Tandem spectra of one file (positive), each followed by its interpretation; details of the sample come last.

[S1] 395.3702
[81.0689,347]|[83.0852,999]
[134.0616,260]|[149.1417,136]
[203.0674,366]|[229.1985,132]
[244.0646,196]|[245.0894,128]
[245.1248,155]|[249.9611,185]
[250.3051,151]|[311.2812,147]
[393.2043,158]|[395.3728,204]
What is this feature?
Low-mass fragments fit 83.0852 C6H11+. RT = 10.9 min

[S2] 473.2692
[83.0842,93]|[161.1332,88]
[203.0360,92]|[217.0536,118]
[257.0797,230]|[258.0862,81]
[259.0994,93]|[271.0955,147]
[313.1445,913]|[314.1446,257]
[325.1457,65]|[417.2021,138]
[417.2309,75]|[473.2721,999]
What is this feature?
Low-mass fragments fit 161.1332 C12H17+, 83.0842 C6H11+. RT = 10.9 min

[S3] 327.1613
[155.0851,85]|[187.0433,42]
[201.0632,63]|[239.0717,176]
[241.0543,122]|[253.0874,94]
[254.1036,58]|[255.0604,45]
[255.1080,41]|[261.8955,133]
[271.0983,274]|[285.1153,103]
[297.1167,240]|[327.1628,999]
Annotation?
Losses from the precursor: C3H6 to 285.1153, C4H8 to 271.0983. Low-mass fragments fit 155.0851 C12H11+. Ranked ion formulas (unconfirmed): C17H27O4S+, score 0.11. RT = 10.8 min

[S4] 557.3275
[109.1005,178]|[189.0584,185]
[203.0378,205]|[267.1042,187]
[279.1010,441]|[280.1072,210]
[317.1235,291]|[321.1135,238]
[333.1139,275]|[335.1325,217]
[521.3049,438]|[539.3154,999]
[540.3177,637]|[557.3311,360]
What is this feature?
Losses from the precursor: H2O to 539.3154, 2 H2O to 521.3049. RT = 10.8 min

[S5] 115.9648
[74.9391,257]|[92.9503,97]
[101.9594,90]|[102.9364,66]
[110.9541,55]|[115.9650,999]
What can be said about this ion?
Likely inorganic or metal-containing ion. A better scan would help confirm this. Confidence 0.74. RT = 10.8 min

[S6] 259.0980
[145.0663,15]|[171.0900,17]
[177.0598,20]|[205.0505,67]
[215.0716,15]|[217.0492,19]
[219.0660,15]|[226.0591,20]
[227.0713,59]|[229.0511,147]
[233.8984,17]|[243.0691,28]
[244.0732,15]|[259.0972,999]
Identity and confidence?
[M+H]+ of C15H14O4; a weak lead is Xanthoxyletin, COc1c2c(cc3oc(=O)ccc13)OC(C)(C)C=C2 or something close to it. Likely class: Coumarins and derivatives. Confidence 0.55. RT = 10.8 min.
Chance of each structure for C15H14O4 [M+H]+: Xanthoxyletin, COc1c2c(cc3oc(=O)ccc13)OC(C)(C)C=C2, p=19%; 4-methoxy-8,8-dimethylpyrano[2,3-f]chromen-2-one, COc1cc(=O)oc2c3c(ccc12)OC(C)(C)C=C3, p=8%; Alloxanthoxyletin, COc1cc2oc(=O)ccc2c2c1C=CC(C)(C)O2, p=8%; 5-Methoxyseselin, COc1cc2c(c3oc(=O)ccc13)C=CC(C)(C)O2, p=5%; none of these, p=60%
Assigned peaks: m/z 205.0505 C11H9O4+ (loss of C4H6); m/z 215.0716 C13H11O3+ (loss of C2H4O); m/z 217.0492 C12H9O4+ (loss of C3H6); m/z 219.0660 C12H11O4+ (loss of C3H4); m/z 227.0713 C14H11O3+ (loss of CH4O); m/z 229.0511 C13H9O4+ (loss of C2H6); m/z 259.0972 C15H15O4+ precursor

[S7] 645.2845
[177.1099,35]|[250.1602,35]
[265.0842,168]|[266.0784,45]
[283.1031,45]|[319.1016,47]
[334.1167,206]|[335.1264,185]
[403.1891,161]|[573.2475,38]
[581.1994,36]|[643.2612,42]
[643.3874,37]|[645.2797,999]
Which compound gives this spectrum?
Ion C39H42NaO7+, likely [M+Na]+ of C39H42O7; structure open. Another ion of the same compound would help confirm this. Confidence 0.88. RT = 10.9 min

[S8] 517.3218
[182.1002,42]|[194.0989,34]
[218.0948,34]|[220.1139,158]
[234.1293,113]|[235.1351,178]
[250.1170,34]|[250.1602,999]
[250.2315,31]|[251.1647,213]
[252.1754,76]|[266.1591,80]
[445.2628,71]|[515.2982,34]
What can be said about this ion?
Ion C36H41N2O+, likely [M+H]+ of C36H40N2O; structure open. Confidence 0.74. RT = 10.8 min.
Assigned peaks: m/z 234.1293 C17H16N+; m/z 250.1602 C18H20N+; m/z 252.1754 C18H22N+; m/z 445.2628 C32H33N2+ (loss of C4H8O)

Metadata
Species: Citrus sinensis
Instrument: maXis 4G
Preparation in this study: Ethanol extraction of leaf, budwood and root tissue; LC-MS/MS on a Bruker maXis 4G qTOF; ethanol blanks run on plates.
Disease rating: 1
Health: Survivor
Material: Roots
Extract: ethanol
Strain: Hamlin scion
Genotype: rootstock Swingle
Setting: orchard grove
Dataset: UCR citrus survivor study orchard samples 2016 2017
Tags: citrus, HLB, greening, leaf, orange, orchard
